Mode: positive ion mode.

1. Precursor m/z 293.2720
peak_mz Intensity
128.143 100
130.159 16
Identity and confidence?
Low-mass fragments fit 130.159 C8H20N+, 128.143 C8H18N+. No formula scored well. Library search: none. RT 44 s.

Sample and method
Source given for the study: environmental samples
Instrument: Q Exactive
Study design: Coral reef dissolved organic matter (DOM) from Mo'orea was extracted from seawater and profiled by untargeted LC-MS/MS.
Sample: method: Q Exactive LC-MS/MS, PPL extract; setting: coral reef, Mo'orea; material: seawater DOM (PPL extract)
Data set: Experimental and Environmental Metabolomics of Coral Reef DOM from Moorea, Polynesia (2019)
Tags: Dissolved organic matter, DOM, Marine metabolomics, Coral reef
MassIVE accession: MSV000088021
